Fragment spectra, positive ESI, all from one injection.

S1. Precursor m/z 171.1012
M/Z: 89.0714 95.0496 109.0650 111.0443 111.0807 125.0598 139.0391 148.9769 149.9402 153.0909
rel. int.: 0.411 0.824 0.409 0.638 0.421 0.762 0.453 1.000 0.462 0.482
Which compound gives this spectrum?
Ion C9H15O3+, likely [M+H]+ of C9H14O3; structure open. Estimated probability 0.96. RT 0.6 min.
Peaks: 95.0496 C6H7O+ (loss of C3H8O2); 109.0650 C7H9O+ (loss of C2H6O2); 111.0443 C6H7O2+ (loss of C3H8O); 111.0807 C7H11O+ (loss of C2H4O2); 125.0598 C7H9O2+ (loss of C2H6O); 153.0909 C9H13O2+ (loss of H2O)

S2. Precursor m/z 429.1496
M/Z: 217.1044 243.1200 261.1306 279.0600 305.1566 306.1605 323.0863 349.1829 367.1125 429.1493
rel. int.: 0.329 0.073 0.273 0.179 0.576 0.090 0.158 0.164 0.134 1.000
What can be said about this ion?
Ion C14H31NaO11P+, likely [M+Na]+ of C14H31O11P; structure open. A better scan would help confirm this. Estimated probability 0.71. RT 1.0 min.
Chance of each structure for C14H31O11P [M+Na]+: O=P(O)(O)OCCOCCOCCOCCOCCOCCOCCO (in silico): 0.14; something else: 0.86
Peaks: 217.1044 C8H18NaO5+; 243.1200 C10H20NaO5+; 261.1306 C10H22NaO6+; 279.0600 C8H17NaO7P+; 305.1566 C12H26NaO7+; 323.0863 C10H21NaO8P+; 349.1829 C14H30NaO8+ (loss of HPO3); 367.1125 C12H25NaO9P+ (loss of C2H6O2); 429.1493 precursor

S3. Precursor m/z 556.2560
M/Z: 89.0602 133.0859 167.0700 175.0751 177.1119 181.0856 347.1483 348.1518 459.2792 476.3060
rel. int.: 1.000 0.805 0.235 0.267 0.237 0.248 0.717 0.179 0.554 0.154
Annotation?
By mass alone: 89.0602 C4H9O2+. No confident formula. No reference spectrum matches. RT 2.1 min.

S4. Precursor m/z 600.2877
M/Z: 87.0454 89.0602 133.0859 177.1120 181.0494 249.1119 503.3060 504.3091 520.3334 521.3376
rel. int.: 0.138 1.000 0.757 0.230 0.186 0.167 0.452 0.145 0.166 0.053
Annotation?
Tentatively O=S(=O)(O)OCCOCCOCCOCCOCCOCCOCCOCCOCCOCCOCCO (C22H46O15S, [M+NH4]+). Estimated probability 0.65. RT 2.3 min.
Chance of each structure for C22H46O15S [M+NH4]+: O=S(=O)(O)OCCOCCOCCOCCOCCOCCOCCOCCOCCOCCOCCO: 0.65; something else: 0.35
Peaks: 89.0602 C4H9O2+; 177.1120 C8H17O4+; 181.0494 C9H9O4+; 249.1119 C14H17O4+; 503.3060 C22H47O12+ (loss of H3NO3S)

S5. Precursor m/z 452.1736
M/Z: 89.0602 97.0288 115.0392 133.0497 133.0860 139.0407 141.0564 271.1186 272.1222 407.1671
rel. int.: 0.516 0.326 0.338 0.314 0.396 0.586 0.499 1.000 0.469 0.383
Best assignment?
Ion formula probably C18H30NO12+. Estimated probability 0.87. RT 0.6 min.
Peaks: 89.0602 C4H9O2+; 97.0288 C5H5O2+; 115.0392 C5H7O3+; 133.0497 C5H9O4+; 271.1186 C13H19O6+

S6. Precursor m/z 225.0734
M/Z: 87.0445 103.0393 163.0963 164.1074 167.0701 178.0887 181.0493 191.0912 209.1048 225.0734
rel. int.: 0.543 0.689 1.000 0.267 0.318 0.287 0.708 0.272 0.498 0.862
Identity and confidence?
Ion formula probably C9H14NaO5+. This ion alone may not settle the call. RT 0.6 min.

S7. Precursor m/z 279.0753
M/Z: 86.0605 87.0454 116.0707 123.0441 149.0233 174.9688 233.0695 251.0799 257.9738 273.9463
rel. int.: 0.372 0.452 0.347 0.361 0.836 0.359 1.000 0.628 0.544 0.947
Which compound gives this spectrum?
Neutral losses: CO to 251.0799, CH2O2 to 233.0695. By mass alone: 123.0441 C7H7O2+, 116.0707 C5H10NO2+, 86.0605 C4H8NO+. No confident formula. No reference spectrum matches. RT 0.7 min.

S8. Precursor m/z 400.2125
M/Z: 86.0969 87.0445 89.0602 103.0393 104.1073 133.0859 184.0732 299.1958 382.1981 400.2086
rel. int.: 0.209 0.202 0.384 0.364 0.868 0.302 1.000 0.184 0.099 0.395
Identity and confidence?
By mass alone: 104.1073 C5H14NO+, 103.0393 C4H7O3+, 89.0602 C4H9O2+, 87.0445 C4H7O2+, 86.0969 C5H12N+. No confident formula. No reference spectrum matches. RT 1.9 min.

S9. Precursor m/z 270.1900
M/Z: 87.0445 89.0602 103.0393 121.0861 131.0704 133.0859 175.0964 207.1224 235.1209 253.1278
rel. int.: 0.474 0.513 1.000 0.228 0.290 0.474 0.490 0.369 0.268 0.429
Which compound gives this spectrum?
Ion C11H28NO6+, likely [M+NH4]+ of C11H24O6; structure open. Estimated probability 0.79. RT 0.7 min.
Peaks: 87.0445 C4H7O2+; 89.0602 C4H9O2+; 103.0393 C4H7O3+; 121.0861 C5H13O3+; 131.0704 C6H11O3+; 175.0964 C8H15O4+ (loss of C3H13NO2); 207.1224 C9H19O5+ (loss of C2H9NO)

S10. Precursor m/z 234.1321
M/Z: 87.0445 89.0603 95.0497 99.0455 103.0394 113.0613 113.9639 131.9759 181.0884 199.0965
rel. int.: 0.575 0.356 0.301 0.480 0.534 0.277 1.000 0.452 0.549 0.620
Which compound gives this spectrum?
Ion formula probably C10H20NO5+. A better scan would help confirm this. RT 0.6 min.

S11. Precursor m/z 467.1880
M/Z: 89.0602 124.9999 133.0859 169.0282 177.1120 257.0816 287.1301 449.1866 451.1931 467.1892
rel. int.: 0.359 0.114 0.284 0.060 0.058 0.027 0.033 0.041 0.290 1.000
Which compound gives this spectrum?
Ion C21H32NaO10+, likely [M+Na]+ of C21H32O10; structure open. Estimated probability 0.78. RT 1.5 min.
Peaks: 89.0602 C4H9O2+; 177.1120 C8H17O4+; 467.1892 precursor

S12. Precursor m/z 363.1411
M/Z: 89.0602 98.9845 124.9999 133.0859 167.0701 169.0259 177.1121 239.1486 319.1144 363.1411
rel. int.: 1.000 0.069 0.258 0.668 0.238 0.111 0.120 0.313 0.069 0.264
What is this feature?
Ion C12H28O10P+, likely [M+H]+ of C12H27O10P; structure open. Estimated probability 0.81. RT 0.6 min.
Chance of each structure for C12H27O10P [M+H]+: hexaethylene glycol monophosphate, O=P(O)(O)OCCOCCOCCOCCOCCOCCO: 0.45; bis[2-[2-(2-hydroxyethoxy)ethoxy]ethyl] hydrogen phosphate, O=P(O)(OCCOCCOCCO)OCCOCCOCCO: 0.04; something else: 0.51
Peaks: 89.0602 C4H9O2+; 98.9845 H4O4P+; 124.9999 C2H6O4P+; 167.0701 C9H11O3+; 169.0259 C4H10O5P+; 177.1121 C8H17O4+; 239.1486 C10H23O6+; 319.1144 C10H24O9P+ (loss of C2H4O); 363.1411 precursor

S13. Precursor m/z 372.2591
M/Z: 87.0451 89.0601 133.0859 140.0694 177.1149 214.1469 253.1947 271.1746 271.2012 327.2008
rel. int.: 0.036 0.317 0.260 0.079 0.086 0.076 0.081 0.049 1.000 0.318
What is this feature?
Neutral losses: C2H7N to 327.2008. By mass alone: 89.0601 C4H9O2+. No confident formula. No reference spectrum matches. RT 1.2 min.

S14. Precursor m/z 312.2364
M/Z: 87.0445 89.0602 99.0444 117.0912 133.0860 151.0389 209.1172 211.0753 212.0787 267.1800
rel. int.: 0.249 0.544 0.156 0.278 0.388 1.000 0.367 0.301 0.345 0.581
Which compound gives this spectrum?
Ion C14H34NO6+, likely [M+NH4]+ of C14H30O6; structure open. Estimated probability 0.82. RT 2.2 min.
Peaks: 87.0445 C4H7O2+; 89.0602 C4H9O2+; 99.0444 C5H7O2+; 117.0912 C6H13O2+; 267.1800 C12H27O6+ (loss of C2H7N)

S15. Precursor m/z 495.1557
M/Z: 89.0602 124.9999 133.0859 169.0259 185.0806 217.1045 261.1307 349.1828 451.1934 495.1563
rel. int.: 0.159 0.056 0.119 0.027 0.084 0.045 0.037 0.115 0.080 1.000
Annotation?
By mass alone: 89.0602 C4H9O2+. No confident formula. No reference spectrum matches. RT 1.6 min.

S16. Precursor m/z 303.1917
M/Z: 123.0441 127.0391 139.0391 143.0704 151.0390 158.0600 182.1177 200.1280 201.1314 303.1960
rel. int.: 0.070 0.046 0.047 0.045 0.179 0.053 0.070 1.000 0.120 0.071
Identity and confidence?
By mass alone: 123.0441 C7H7O2+. Ranked ion formulas (unconfirmed): C14H27N2O5+ 0.24. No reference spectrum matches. RT 0.6 min.

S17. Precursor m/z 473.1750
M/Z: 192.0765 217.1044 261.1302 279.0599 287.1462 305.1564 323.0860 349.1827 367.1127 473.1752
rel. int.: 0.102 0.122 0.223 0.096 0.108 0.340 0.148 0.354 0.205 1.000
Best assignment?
Ion C16H35NaO12P+, likely [M+Na]+ of C16H35O12P; structure open. Estimated probability 0.81. RT 1.5 min.
Chance of each structure for C16H35O12P [M+Na]+: O=P(O)(O)OCCOCCOCCOCCOCCOCCOCCOCCO (in silico): 0.14; something else: 0.86
Peaks: 217.1044 C8H18NaO5+; 261.1302 C10H22NaO6+; 279.0599 C8H17NaO7P+; 287.1462 C12H24NaO6+; 305.1564 C12H26NaO7+; 323.0860 C10H21NaO8P+; 349.1827 C14H30NaO8+; 367.1127 C12H25NaO9P+; 473.1752 precursor

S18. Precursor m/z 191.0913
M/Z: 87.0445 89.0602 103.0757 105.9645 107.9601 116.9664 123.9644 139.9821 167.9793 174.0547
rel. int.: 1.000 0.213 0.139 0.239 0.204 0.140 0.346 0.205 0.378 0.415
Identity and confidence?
The ion is C8H15O5+. Some main peaks are unassigned, so the spectrum may be mixed. RT 0.6 min.

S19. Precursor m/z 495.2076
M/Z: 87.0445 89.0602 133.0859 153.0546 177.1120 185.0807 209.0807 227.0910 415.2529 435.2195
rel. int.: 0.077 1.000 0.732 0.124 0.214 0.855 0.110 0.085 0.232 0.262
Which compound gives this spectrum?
Ion C18H39O13S+, likely [M+H]+ of C18H38O13S; structure open. A better scan would help confirm this. Estimated probability 0.85. RT 2.0 min.
Chance of each structure for C18H38O13S [M+H]+: O=S(=O)(O)OCCOCCOCCOCCOCCOCCOCCOCCOCCO: 0.42; something else: 0.58
Peaks: 87.0445 C4H7O2+; 89.0602 C4H9O2+; 153.0546 C8H9O3+; 177.1120 C8H17O4+; 185.0807 C9H13O4+; 209.0807 C11H13O4+; 227.0910 C11H15O5+; 415.2529 C18H39O10+ (loss of SO3)

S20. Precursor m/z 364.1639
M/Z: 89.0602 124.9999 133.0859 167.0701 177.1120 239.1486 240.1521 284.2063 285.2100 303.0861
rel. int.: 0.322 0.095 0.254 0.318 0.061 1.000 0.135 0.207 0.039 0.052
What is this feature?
By mass alone: 89.0602 C4H9O2+. No confident formula. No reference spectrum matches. RT 0.7 min.

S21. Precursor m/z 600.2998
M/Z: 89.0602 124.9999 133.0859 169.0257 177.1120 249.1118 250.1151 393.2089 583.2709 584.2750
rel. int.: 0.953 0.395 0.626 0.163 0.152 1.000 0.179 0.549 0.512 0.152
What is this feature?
Ion C22H51NO15P+, likely [M+NH4]+ of C22H47O15P; structure open. Likely class: Organic phosphoric acids and derivatives. A better scan would help confirm this. Estimated probability 0.74. RT 2.0 min.
Chance of each structure for C22H47O15P [M+NH4]+: O=P(O)(O)OCCOCCOCCOCCOCCOCCOCCOCCOCCOCCOCCO (in silico): 0.14; something else: 0.86
Peaks: 89.0602 C4H9O2+; 124.9999 C2H6O4P+; 169.0257 C4H10O5P+; 177.1120 C8H17O4+; 249.1118 C14H17O4+; 583.2709 C22H48O15P+ (loss of NH3)

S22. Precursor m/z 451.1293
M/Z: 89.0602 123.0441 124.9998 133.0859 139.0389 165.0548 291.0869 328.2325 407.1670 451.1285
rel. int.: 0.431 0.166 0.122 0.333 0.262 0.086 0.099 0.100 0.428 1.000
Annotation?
By mass alone: 139.0389 C7H7O3+, 123.0441 C7H7O2+, 89.0602 C4H9O2+. No confident formula. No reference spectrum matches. RT 0.7 min.

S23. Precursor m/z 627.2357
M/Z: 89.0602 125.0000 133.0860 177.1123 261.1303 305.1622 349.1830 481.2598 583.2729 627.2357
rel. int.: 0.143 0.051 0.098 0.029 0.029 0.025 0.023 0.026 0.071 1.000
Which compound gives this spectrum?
By mass alone: 89.0602 C4H9O2+. No confident formula. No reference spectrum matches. RT 2.0 min.

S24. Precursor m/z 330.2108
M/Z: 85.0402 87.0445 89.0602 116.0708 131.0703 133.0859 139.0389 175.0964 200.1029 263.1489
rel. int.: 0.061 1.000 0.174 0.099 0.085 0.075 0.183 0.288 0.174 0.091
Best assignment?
By mass alone: 131.0703 C6H11O3+, 116.0708 C5H10NO2+, 89.0602 C4H9O2+, 87.0445 C4H7O2+, 85.0402 C3H5N2O+. No confident formula. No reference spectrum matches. RT 1.8 min.

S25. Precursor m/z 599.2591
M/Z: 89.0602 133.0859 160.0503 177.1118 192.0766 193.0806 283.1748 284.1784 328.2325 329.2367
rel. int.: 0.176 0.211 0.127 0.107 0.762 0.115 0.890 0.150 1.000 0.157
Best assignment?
By mass alone: 89.0602 C4H9O2+. No confident formula. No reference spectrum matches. RT 1.3 min.

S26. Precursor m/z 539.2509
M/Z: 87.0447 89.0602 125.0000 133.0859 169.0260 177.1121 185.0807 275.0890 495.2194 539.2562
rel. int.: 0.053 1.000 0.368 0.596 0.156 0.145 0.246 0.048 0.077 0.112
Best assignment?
By mass alone: 89.0602 C4H9O2+, 87.0447 C4H7O2+. No confident formula. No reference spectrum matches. RT 1.9 min.

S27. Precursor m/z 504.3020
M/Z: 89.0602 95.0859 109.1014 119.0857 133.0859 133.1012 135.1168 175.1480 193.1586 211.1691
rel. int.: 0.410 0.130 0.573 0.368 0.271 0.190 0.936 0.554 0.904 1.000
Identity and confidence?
Ion formula probably C21H46NO12+. Estimated probability 0.56. RT 2.6 min.
Chance of each structure for C21H42O12 [M+NH4]+: O=C(O)CCOCCOCCOCCOCCOCCOCCOCCOCCOCCO: 0.12; COC(=O)COCCOCCOCCOCCOCCOCCOCCOCCOCCO: 0.07; O=COCCOCCOCCOCCOCCOCCOCCOCCOCCOCCO (in silico): 0.06; something else: 0.75
Peaks: 89.0602 C4H9O2+; 95.0859 C7H11+; 109.1014 C8H13+; 119.0857 C9H11+; 135.1168 C10H15+; 175.1480 C13H19+; 193.1586 C13H21O+; 211.1691 C13H23O2+

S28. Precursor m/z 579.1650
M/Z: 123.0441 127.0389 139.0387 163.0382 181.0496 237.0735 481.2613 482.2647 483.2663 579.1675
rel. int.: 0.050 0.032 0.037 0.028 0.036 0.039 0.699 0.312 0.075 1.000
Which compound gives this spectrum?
Ion formula probably C25H32NaO14+. Some main peaks are unassigned, so the spectrum may be mixed. RT 2.1 min.

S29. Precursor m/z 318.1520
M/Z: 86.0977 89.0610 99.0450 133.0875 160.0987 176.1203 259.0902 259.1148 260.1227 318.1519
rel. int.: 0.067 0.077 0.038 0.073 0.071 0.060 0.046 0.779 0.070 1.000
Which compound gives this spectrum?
Ranked ion formulas (unconfirmed): C18H24NO2S+ 0.13. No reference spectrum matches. RT 0.9 min.

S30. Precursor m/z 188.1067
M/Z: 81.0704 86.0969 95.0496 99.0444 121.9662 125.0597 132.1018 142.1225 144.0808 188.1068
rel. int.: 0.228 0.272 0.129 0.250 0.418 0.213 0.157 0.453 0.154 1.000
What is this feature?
Ion C12H14NO+, likely [M+H]+ of C12H13NO; structure open. RT 0.6 min.

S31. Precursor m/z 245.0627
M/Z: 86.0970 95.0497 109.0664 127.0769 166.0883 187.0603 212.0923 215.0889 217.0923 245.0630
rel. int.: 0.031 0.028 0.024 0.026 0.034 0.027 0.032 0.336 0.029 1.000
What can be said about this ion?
By mass alone: 95.0497 C6H7O+. No confident formula. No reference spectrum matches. RT 0.7 min.

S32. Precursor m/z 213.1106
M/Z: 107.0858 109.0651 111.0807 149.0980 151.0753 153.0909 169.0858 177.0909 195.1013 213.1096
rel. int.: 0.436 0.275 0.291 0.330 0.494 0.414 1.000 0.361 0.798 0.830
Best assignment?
Ion formula probably C9H18NaO4+. The call may need more than this one scan. RT 1.3 min.

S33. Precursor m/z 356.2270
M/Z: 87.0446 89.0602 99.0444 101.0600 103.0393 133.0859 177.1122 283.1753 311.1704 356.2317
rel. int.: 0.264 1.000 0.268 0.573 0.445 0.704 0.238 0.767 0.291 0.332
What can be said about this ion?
Ion C15H34NO8+, likely [M+NH4]+ of C15H30O8; structure open. A better scan would help confirm this. Estimated probability 0.76. RT 2.0 min.
Peaks: 87.0446 C4H7O2+; 89.0602 C4H9O2+; 99.0444 C5H7O2+; 101.0600 C5H9O2+; 103.0393 C4H7O3+; 177.1122 C8H17O4+; 283.1753 C12H27O7+ (loss of C3H7NO); 311.1704 C13H27O8+ (loss of C2H7N); 356.2317 precursor

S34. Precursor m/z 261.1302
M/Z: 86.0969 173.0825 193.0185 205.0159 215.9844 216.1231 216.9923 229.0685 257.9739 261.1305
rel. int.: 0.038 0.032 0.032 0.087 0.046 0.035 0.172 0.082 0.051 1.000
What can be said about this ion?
No confident formula. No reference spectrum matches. RT 0.6 min.

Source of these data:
Source given for the study: drinking fountain
MS platform: Q Exactive
Preparation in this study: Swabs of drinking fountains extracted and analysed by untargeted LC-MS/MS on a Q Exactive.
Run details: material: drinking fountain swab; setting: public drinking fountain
Study: Wide MS Course Human Habitat Group 5
Tags: Metabolomics, Meta-metabolimcs
MassIVE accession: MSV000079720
